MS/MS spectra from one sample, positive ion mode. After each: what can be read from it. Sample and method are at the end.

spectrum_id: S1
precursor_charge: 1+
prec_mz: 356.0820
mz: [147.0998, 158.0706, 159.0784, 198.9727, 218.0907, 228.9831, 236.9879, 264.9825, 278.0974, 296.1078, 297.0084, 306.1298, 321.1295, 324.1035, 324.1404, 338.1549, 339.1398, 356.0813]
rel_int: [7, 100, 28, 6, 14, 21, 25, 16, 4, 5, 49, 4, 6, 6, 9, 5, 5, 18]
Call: Tentative formulas, best first: C16H23BrNO3+, score 0.18; C10H19N3O9P+, score 0.10. Losses from the precursor: C3H9N to 297.0084. Low-mass fragments fit 147.0998 C7H15O3+. tR 4.5 min.

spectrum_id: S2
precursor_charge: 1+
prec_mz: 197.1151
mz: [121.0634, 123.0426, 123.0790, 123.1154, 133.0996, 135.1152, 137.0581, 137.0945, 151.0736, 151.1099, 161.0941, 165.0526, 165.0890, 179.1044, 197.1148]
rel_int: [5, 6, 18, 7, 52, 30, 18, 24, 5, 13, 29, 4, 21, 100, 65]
ann: ["C8H9O+", "C7H7O2+", "C8H11O+", "C9H15+", "C10H13+", "C10H15+", "C8H9O2+", "C9H13O+", "C9H11O2+", "C10H15O+", "C11H13O+", null, "C10H13O2+", "C11H15O2+", "C11H17O3+ precursor"]
Call: Tentatively Loliolide, CC1(C)CC(O)CC2(C)OC(=O)C=C12 (C11H16O3, [M+H]+). (p = 0.58). tR 4.6 min.
Candidates for C11H16O3 [M+H]+, with the chance of each: 0.58 Loliolide, CC1(C)CC(O)CC2(C)OC(=O)C=C12 | 0.05 1-hydroxy-8-methyl-4-oxatricyclo[4.3.1.13,8]undecan-5-one, CC12CC3CC(O)(CC(C1)C(=O)O3)C2 | 0.03 4-hydroxy-4,8,8-trimethyl-9-oxabicyclo[4.2.1]non-1-en-3-one, CC1(C)CC2CC(C)(O)C(=O)C=C1O2 | 0.34 other

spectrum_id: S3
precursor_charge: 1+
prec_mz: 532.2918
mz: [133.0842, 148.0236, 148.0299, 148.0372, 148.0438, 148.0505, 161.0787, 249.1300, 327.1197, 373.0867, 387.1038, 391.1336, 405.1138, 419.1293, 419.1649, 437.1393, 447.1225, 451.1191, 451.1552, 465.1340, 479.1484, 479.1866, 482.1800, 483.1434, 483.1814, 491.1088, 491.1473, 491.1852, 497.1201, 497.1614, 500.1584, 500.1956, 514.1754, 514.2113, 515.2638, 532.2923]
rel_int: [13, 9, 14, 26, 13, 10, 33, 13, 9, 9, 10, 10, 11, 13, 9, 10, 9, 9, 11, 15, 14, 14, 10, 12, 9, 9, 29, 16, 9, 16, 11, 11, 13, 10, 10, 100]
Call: Losses from the precursor: NH3 to 515.2638. Low-mass fragments fit 133.0842 C6H13O3+. Often a marker: 133.0842 (polyethylene glycol unit); isomers are possible. tR 4.6 min.

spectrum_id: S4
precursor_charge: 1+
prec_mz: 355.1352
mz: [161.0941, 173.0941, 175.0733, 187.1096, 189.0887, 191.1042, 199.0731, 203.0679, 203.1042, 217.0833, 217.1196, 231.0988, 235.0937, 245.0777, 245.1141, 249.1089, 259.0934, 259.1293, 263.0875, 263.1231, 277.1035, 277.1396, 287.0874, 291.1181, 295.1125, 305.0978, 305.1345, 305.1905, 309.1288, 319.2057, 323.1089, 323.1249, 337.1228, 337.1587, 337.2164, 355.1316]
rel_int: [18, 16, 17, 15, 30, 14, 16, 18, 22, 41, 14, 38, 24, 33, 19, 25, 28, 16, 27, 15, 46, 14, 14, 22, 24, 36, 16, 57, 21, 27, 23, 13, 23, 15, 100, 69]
ann: ["C11H13O+", "C12H13O+", "C11H11O2+", "C13H15O+", "C12H13O2+", "C12H15O2+", null, "C12H11O3+", "C13H15O2+", "C13H13O3+", "C14H17O2+", "C14H15O3+", "C13H15O4+", "C14H13O4+", "C15H17O3+", "C14H17O4+", "C15H15O4+", "C16H19O3+", "C14H15O5+", null, "C15H17O5+", "C16H21O4+", "C16H15O5+", null, null, "C16H17O6+", null, null, "C16H21O6+", null, "C16H19O7+", null, null, null, null, "C17H23O8+ precursor"]
Call: C17H23O8+; most likely C17H22O8 as [M+H]+. No structure assigned. (p = 0.92). tR 4.7 min.

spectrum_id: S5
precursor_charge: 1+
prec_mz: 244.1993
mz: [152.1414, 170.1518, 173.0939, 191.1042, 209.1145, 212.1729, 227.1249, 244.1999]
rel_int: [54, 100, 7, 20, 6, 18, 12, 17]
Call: Tentative formulas, best first: C12H26N3O2+, score 0.19. Losses from the precursor: CH4O to 212.1729. Low-mass fragments fit 170.1518 C10H20NO+, 152.1414 C10H18N+. tR 4.8 min.

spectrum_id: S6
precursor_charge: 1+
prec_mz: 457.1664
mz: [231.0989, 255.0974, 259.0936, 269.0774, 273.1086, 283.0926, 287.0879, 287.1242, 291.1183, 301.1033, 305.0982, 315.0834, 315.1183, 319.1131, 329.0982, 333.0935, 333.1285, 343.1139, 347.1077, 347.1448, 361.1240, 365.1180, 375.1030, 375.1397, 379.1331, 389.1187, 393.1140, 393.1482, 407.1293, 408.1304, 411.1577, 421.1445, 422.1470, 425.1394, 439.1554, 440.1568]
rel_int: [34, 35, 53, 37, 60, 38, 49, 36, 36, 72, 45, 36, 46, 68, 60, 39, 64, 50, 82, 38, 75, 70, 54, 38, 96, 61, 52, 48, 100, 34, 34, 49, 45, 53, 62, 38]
ann: ["C14H15O3+", null, "C15H15O4+", null, "C16H17O4+", null, null, "C17H19O4+", "C16H19O5+", null, "C16H17O6+", null, "C18H19O5+", "C17H19O6+", "C18H17O6+", null, "C18H21O6+", "C19H19O6+", "C18H19O7+", "C19H23O6+", "C19H21O7+", "C18H21O8+", "C19H19O8+", "C20H23O7+", "C19H23O8+", "C20H21O8+", "C19H21O9+", null, "C20H23O9+", null, null, "C21H25O9+", null, "C20H25O10+", "C21H27O10+", null]
Call: C21H29O11+; most likely C21H28O11 as [M+H]+. No structure assigned. (p = 0.85). tR 4.8 min.

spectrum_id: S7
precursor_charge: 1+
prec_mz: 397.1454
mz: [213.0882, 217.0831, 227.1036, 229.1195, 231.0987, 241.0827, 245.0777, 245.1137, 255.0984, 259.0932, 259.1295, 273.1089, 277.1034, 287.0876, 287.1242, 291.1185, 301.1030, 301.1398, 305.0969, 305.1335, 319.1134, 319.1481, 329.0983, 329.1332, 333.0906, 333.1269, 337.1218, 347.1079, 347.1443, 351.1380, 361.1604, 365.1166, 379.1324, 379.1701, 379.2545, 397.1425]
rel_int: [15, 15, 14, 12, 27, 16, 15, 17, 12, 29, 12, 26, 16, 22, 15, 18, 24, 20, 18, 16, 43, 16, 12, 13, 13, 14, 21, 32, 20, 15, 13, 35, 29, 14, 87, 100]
ann: ["C14H13O2+", "C13H13O3+", "C15H15O2+", "C15H17O2+", "C14H15O3+", null, "C14H13O4+", "C15H17O3+", "C16H15O3+", "C15H15O4+", "C16H19O3+", "C16H17O4+", "C15H17O5+", "C16H15O5+", "C17H19O4+", "C16H19O5+", "C17H17O5+", "C18H21O4+", null, null, "C17H19O6+", null, "C18H17O6+", null, null, null, null, "C18H19O7+", null, null, null, null, null, null, null, "C19H25O9+ precursor"]
Call: C19H25O9+; most likely C19H24O9 as [M+H]+. No structure assigned. (p = 0.89). tR 4.8 min.

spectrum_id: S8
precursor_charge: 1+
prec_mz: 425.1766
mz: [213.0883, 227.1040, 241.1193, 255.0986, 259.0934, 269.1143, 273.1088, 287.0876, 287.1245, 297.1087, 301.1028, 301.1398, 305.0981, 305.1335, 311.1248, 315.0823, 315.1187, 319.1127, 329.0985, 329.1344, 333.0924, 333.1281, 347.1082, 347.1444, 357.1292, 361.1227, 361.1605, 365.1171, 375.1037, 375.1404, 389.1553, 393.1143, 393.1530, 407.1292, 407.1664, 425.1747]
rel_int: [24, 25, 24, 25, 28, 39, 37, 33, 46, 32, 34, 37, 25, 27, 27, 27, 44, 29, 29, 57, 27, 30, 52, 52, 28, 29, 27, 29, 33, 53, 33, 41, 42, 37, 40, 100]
ann: ["C14H13O2+", "C15H15O2+", "C16H17O2+", null, "C15H15O4+", null, "C16H17O4+", null, "C17H19O4+", "C18H17O4+", null, "C18H21O4+", "C16H17O6+", null, "C19H19O4+", null, "C18H19O5+", "C17H19O6+", "C18H17O6+", "C19H21O5+", null, "C18H21O6+", "C18H19O7+", "C19H23O6+", "C20H21O6+", "C19H21O7+", "C20H25O6+", null, null, "C20H23O7+", "C21H25O7+", null, null, null, "C21H27O8+", "C21H29O9+ precursor"]
Call: C21H29O9+; most likely C21H28O9 as [M+H]+. No structure assigned. (p = 0.90). tR 5.0 min.

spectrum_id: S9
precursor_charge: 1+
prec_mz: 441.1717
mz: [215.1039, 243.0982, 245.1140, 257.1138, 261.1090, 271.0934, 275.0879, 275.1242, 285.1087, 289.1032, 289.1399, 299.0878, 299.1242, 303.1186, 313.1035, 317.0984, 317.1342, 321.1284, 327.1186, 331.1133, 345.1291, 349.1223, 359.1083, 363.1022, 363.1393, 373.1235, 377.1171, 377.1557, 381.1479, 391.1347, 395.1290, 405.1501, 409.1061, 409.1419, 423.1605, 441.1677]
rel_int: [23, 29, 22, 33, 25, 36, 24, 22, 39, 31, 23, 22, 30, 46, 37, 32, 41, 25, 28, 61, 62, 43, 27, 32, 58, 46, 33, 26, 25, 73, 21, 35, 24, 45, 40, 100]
ann: ["C14H15O2+", "C15H15O3+", "C15H17O3+", "C16H17O3+", "C15H17O4+", null, "C15H15O5+", "C16H19O4+", null, "C16H17O5+", "C17H21O4+", null, "C18H19O4+", "C17H19O5+", "C18H17O5+", null, "C18H21O5+", "C17H21O6+", "C19H19O5+", "C18H19O6+", "C19H21O6+", null, "C19H19O7+", "C18H19O8+", "C19H23O7+", "C20H21O7+", null, "C20H25O7+", null, "C20H23O8+", "C19H23O9+", "C21H25O8+", null, null, "C21H27O9+", "C21H29O10+ precursor"]
Call: C21H29O10+; most likely C21H28O10 as [M+H]+. No structure assigned. (p = 0.86). tR 5.0 min.

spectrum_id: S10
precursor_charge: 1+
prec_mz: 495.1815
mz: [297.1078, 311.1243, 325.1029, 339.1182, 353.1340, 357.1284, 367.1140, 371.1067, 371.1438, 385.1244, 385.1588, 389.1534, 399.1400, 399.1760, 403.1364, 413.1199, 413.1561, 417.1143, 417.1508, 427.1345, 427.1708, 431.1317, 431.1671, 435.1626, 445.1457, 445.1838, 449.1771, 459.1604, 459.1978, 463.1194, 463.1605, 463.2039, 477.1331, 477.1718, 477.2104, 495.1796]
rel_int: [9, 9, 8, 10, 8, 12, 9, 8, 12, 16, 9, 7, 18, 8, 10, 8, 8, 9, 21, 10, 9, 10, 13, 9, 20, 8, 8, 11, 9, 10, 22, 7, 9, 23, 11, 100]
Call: C24H31O11+; most likely C24H30O11 as [M+H]+. No structure assigned. tR 5.1 min.

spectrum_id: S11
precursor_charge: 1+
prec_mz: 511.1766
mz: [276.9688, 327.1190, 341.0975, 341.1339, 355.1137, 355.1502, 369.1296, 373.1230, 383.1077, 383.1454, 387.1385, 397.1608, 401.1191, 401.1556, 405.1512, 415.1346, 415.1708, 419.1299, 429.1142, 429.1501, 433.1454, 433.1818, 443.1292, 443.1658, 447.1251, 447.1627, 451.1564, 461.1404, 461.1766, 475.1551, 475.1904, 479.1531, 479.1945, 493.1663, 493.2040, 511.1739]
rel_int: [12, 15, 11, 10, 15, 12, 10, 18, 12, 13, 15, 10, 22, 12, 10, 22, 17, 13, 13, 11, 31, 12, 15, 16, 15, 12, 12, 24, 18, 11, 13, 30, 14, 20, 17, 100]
ann: [null, "C19H19O5+", null, "C20H21O5+", null, "C21H23O5+", "C21H21O6+", "C20H21O7+", "C21H19O7+", "C22H23O6+", "C21H23O7+", "C23H25O6+", "C21H21O8+", "C22H25O7+", null, "C22H23O8+", "C23H27O7+", "C21H23O9+", "C22H21O9+", "C23H25O8+", "C22H25O9+", "C23H29O8+", "C23H23O9+", null, null, null, null, "C23H25O10+", null, "C24H27O10+", null, null, null, "C24H29O11+", null, "C24H31O12+ precursor"]
Call: Tentative composition C24H31O12+. (p = 0.82). tR 5.1 min.

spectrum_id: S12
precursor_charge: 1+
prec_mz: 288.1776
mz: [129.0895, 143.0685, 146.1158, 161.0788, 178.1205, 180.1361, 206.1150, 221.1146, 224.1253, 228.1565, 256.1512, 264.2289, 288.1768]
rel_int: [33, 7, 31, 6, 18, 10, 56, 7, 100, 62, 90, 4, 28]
ann: ["C7H13O2+", "C7H11O3+", "C7H16NO2+", "C7H13O4+", "C11H16NO+", "C11H18NO+", "C12H16NO2+", "C13H17O3+", "C12H18NO3+", "C12H22NO3+", "C13H22NO4+", null, "C14H26NO5+ precursor"]
Call: Ion formula C14H26NO5+; adduct and structure open. A better scan would help confirm this. (p = 0.93). tR 5.2 min.

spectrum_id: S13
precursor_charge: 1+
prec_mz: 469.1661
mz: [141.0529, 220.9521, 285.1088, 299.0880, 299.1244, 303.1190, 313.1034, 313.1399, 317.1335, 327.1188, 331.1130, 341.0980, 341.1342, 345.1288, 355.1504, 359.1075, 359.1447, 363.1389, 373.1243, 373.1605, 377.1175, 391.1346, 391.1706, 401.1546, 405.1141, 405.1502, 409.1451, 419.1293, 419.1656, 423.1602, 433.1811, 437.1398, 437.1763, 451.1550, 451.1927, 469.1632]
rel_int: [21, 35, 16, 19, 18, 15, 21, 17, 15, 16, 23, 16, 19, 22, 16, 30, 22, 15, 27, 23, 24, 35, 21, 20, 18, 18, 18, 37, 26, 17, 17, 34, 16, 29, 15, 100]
ann: ["C7H9O3+", null, "C17H17O4+", null, "C18H19O4+", "C17H19O5+", null, "C19H21O4+", "C18H21O5+", "C19H19O5+", "C18H19O6+", "C19H17O6+", "C20H21O5+", "C19H21O6+", "C21H23O5+", "C19H19O7+", "C20H23O6+", "C19H23O7+", "C20H21O7+", "C21H25O6+", "C19H21O8+", "C20H23O8+", "C21H27O7+", null, "C20H21O9+", "C21H25O8+", "C20H25O9+", "C21H23O9+", null, "C21H27O9+", null, "C21H25O10+", null, "C22H27O10+", null, "C22H29O11+ precursor"]
Call: Tentative composition C22H29O11+. (p = 0.75). tR 5.4 min.

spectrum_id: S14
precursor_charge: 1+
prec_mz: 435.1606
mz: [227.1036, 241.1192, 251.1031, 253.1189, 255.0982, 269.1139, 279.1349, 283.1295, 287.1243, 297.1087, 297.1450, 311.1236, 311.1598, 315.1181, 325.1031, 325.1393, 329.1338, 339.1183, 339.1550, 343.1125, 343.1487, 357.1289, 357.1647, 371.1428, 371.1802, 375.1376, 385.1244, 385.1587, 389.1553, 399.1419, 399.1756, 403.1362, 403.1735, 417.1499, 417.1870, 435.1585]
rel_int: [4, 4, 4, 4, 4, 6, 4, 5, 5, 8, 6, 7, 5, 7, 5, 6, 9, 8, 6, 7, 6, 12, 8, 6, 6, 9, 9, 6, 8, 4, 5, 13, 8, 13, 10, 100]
ann: ["C15H15O2+", "C16H17O2+", "C17H15O2+", "C17H17O2+", "C16H15O3+", "C17H17O3+", "C19H19O2+", "C18H19O3+", "C17H19O4+", "C18H17O4+", "C19H21O3+", "C19H19O4+", "C20H23O3+", "C18H19O5+", "C19H17O5+", "C20H21O4+", "C19H21O5+", "C20H19O5+", "C21H23O4+", "C19H19O6+", "C20H23O5+", "C20H21O6+", "C21H25O5+", null, null, null, "C21H21O7+", null, "C21H25O7+", null, null, null, null, "C22H25O8+", null, "C22H27O9+ precursor"]
Call: C22H27O9+; most likely C22H26O9 as [M+H]+. No structure assigned. (p = 0.85). tR 5.4 min.

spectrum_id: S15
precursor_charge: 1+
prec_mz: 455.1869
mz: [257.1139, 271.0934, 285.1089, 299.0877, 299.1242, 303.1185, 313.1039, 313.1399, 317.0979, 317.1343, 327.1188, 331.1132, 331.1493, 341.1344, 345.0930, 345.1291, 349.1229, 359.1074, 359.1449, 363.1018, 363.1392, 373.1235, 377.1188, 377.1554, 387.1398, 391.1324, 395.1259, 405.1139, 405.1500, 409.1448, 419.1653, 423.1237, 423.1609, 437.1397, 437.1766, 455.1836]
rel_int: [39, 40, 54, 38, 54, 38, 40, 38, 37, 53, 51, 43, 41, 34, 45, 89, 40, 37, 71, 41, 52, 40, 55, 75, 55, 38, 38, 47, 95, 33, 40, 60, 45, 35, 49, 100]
ann: ["C16H17O3+", null, null, null, null, "C17H19O5+", null, "C19H21O4+", null, "C18H21O5+", "C19H19O5+", null, "C19H23O5+", "C20H21O5+", null, "C19H21O6+", "C18H21O7+", "C19H19O7+", "C20H23O6+", null, "C19H23O7+", "C20H21O7+", "C19H21O8+", "C20H25O7+", "C21H23O7+", null, null, null, "C21H25O8+", "C20H25O9+", "C22H27O8+", null, "C21H27O9+", null, "C22H29O9+", "C22H31O10+ precursor"]
Call: C22H31O10+; most likely C22H30O10 as [M+H]+. No structure assigned. (p = 0.85). tR 5.4 min.

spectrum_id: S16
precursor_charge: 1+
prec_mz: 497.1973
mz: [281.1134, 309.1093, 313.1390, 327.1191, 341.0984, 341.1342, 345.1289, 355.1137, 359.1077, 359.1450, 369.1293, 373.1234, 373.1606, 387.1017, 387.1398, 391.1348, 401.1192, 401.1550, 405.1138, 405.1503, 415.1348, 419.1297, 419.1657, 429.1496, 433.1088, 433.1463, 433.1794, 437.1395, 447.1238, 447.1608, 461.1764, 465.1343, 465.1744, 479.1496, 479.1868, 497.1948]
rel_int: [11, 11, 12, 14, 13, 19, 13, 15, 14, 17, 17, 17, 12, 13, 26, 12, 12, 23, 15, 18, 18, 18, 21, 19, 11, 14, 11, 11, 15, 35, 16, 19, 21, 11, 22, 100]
ann: [null, null, "C19H21O4+", null, null, null, "C19H21O6+", null, null, "C20H23O6+", "C21H21O6+", null, "C21H25O6+", null, "C21H23O7+", "C20H23O8+", "C21H21O8+", "C22H25O7+", null, "C21H25O8+", "C22H23O8+", "C21H23O9+", "C22H27O8+", "C23H25O8+", null, null, "C23H29O8+", "C21H25O10+", null, "C23H27O9+", "C24H29O9+", null, null, null, "C24H31O10+", "C24H33O11+ precursor"]
Call: Tentative composition C24H33O11+. (p = 0.79). tR 5.5 min.

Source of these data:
MS platform: Orbitrap Fusion
Preparation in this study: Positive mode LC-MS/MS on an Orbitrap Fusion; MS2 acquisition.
Study design: Interlaboratory comparison of LC-MS profiling of marine dissolved organic matter and algal extracts. Samples include algal extract alone, a marine DOM matrix, and mixtures of algal extract with the matrix at different proportions.
Method: positive mode, MS2, Orbitrap Fusion
Dataset: DOM Interlab-LCMS 2021 - lab20
Accession: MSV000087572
